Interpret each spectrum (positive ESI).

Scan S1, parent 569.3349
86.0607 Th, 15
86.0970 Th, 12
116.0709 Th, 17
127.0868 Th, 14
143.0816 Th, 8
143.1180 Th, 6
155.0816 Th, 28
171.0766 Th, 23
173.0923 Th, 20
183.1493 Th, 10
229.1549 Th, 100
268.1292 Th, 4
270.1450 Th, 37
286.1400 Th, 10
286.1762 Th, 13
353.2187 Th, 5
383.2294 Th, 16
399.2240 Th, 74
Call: Formula candidates: C31H45N4O6+ (100% of fragment height). Fragments with one fitting formula: 173.0923 C7H13N2O3+, 171.0766 C7H11N2O3+, 155.0816 C7H11N2O2+, 116.0709 C5H10NO2+, 86.0607 C4H8NO+. RT 181 s.

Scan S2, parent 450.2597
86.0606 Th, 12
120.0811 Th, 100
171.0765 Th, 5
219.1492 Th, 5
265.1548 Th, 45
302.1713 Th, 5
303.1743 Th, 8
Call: Formula candidates: C23H36N3O6+ (88% of fragment height). Fragments with one fitting formula: 171.0765 C7H11N2O3+, 120.0811 C8H10N+, 86.0606 C4H8NO+. RT 194 s.

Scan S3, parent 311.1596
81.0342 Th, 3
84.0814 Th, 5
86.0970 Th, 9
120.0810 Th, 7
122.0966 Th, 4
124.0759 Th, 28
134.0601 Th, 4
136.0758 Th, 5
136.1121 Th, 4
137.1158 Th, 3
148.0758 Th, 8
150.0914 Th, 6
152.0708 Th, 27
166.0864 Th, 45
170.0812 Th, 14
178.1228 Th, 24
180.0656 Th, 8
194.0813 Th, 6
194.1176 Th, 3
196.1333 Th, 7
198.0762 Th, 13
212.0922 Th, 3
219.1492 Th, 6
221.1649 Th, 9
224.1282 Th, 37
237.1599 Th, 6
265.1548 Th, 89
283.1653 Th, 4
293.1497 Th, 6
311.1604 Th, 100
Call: Assigned ions: 265.1548 C14H21N2O3+, 224.1282 C12H18NO3+, 178.1228 C11H16NO+, 166.0864 C9H12NO2+, 152.0708 C8H10NO2+, 124.0759 C7H10NO+. C15H23N2O5+; most likely C15H22N2O5 as [M+H]+. No structure assigned. Class: Carboxylic acids and derivatives. (p = 0.85). RT 197 s.

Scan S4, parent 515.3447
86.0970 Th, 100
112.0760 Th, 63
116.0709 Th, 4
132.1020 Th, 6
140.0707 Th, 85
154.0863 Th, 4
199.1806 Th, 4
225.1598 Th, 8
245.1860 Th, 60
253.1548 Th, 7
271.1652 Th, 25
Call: Fragment formulas: 245.1860 C12H25N2O3+, 140.0707 C7H10NO2+, 112.0760 C6H10NO+, 86.0970 C5H12N+. Tentative composition C25H47N4O7+. (p = 0.51). RT 199 s.

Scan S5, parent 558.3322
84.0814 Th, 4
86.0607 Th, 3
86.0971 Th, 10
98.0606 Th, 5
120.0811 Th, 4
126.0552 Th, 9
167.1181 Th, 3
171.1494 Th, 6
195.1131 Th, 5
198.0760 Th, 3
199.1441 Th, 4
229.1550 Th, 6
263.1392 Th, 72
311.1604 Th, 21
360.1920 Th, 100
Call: [M+H]+ of C29H43N5O6; a weak lead is CC(C)C(N)C(=O)NC(C(=O)N1CCCC1C(=O)N1CCCC1C(=O)NC(Cc1ccccc1)C(=O)O)C(C)C or something close to it. A better scan would help confirm this. (p = 0.63). RT 205 s.
Chance of each structure for C29H43N5O6 [M+H]+: CC(C)C(N)C(=O)NC(C(=O)N1CCCC1C(=O)N1CCCC1C(=O)NC(Cc1ccccc1)C(=O)O)C(C)C: 63%; none of these: 37%

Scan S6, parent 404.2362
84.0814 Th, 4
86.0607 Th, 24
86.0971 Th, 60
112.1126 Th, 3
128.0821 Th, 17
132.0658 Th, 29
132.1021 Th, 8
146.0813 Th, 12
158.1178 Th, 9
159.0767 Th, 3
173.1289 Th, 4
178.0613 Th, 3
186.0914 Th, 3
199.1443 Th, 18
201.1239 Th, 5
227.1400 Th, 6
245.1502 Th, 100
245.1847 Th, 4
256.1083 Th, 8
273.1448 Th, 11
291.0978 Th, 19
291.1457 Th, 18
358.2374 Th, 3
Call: Fragments with one fitting formula: 146.0813 C6H12NO3+, 132.0658 C5H10NO3+, 128.0821 C5H10N3O+, 86.0971 C5H12N+, 86.0607 C4H8NO+. RT 209 s.

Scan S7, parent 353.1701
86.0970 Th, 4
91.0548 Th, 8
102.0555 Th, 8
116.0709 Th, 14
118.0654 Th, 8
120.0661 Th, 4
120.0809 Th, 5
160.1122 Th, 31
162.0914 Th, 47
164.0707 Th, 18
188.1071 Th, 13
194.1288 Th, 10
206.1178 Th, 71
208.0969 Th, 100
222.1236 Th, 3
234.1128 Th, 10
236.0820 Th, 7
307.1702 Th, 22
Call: Fragment formulas: 208.0969 C11H14NO3+, 206.1178 C12H16NO2+, 164.0707 C9H10NO2+, 162.0914 C10H12NO+, 160.1122 C11H14N+, 116.0709 C5H10NO2+. Tentative composition C17H25N2O6+. (p = 0.51). RT 211 s.

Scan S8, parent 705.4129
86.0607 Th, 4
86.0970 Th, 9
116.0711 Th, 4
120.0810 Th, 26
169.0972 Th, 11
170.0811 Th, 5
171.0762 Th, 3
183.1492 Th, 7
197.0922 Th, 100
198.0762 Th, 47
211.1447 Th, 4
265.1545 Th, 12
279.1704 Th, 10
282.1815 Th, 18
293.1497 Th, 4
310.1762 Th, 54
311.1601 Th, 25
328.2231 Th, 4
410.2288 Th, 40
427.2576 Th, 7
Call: Fragments with one fitting formula: 120.0810 C8H10N+, 86.0970 C5H12N+. RT 214 s.

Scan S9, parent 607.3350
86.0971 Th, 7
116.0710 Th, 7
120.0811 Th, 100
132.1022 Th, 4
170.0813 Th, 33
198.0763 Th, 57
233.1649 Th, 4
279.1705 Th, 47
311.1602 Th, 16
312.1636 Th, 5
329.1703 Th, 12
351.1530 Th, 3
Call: Fragments with one fitting formula: 120.0811 C8H10N+, 116.0710 C5H10NO2+, 86.0971 C5H12N+. RT 215 s.

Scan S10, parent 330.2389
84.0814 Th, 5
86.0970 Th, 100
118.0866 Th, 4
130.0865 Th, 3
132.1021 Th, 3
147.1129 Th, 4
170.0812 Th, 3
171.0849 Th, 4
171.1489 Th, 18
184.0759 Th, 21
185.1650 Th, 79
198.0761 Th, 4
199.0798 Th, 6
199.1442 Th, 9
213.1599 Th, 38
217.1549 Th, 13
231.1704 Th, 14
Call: Fragment formulas: 185.1650 C10H21N2O+, 86.0970 C5H12N+. [M+H]+ of C16H31N3O4; a weak lead is Ile-Val-Val, CCC(C)C(N)C(=O)NC(C(=O)NC(C(=O)O)C(C)C)C(C)C or something close to it. Class: Polypeptides. (p = 0.52). RT 216 s.
Chance of each structure for C16H31N3O4 [M+H]+: Ile-Val-Val, CCC(C)C(N)C(=O)NC(C(=O)NC(C(=O)O)C(C)C)C(C)C: 11%; Leu-Val-Val, CC(C)CC(N)C(=O)NC(C(=O)NC(C(=O)O)C(C)C)C(C)C: 11%; Val-Leu-Val, CC(C)CC(NC(=O)C(N)C(C)C)C(=O)NC(C(=O)O)C(C)C: 3%; none of these: 75%

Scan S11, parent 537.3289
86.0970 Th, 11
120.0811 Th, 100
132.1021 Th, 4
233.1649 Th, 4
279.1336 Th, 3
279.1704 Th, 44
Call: Formula candidates: C27H45N4O7+ (100% of fragment height). Fragments with one fitting formula: 120.0811 C8H10N+, 86.0970 C5H12N+. RT 217 s.

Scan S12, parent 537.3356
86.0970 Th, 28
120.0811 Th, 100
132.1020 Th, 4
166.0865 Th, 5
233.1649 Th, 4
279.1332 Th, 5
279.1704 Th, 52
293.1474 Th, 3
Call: Fragments with one fitting formula: 120.0811 C8H10N+, 86.0970 C5H12N+. RT 219 s.

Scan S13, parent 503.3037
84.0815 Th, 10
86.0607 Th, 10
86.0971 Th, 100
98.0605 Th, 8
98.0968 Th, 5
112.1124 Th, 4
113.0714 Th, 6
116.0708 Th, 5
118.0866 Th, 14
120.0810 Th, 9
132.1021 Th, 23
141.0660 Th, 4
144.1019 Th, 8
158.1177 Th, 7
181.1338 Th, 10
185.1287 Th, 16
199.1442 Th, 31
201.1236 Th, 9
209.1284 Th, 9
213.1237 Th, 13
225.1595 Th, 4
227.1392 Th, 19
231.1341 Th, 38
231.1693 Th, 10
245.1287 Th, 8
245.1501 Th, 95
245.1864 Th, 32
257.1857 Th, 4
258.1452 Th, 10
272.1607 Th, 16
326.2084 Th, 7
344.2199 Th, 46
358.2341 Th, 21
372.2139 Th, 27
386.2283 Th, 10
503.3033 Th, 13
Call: Fragments with one fitting formula: 132.1021 C6H14NO2+, 118.0866 C5H12NO2+, 86.0971 C5H12N+, 86.0607 C4H8NO+, 84.0815 C5H10N+. RT 222 s.

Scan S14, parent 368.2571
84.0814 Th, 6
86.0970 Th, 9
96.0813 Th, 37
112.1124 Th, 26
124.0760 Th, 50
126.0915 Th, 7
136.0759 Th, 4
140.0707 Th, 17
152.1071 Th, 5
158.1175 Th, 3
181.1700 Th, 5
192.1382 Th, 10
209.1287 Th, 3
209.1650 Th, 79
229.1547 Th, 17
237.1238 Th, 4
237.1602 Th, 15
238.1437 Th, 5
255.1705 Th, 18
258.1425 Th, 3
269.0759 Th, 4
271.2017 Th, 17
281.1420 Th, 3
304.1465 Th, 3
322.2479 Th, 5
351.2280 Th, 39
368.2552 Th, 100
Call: Main product ions: 209.1650 C12H21N2O+, 124.0760 C7H10NO+. Tentative composition C19H34N3O4+. (p = 0.80). RT 223 s.

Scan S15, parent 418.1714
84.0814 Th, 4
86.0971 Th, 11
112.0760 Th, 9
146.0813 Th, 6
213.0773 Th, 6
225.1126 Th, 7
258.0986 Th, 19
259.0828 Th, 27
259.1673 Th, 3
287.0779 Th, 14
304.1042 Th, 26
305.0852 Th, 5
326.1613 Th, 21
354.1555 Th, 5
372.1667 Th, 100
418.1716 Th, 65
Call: Neutral losses: CH2O2 to 372.1667. Fragments with one fitting formula: 146.0813 C6H12NO3+, 112.0760 C6H10NO+, 86.0971 C5H12N+. RT 228 s.

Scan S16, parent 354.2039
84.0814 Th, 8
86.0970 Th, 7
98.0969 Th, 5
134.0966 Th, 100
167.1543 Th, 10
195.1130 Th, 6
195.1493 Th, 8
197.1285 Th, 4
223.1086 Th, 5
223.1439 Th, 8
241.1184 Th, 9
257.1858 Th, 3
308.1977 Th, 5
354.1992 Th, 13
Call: Formula candidates: C17H28N3O5+ (100% of fragment height). The first would be C17H27N3O5 as [M+H]+. Assuming C17H28N3O5+: peaks explained: 241.1184 C11H17N2O4+, 167.1543 C10H19N2+, 134.0966 C9H12N+, 84.0814 C5H10N+. RT 229 s.

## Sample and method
Sample origin: Alteromonas
Mass spectrometer: Q Exactive
This injection: extract: PPL SPE, acidified to pH 2; genotype: wild type; medium: iron-free medium
Title: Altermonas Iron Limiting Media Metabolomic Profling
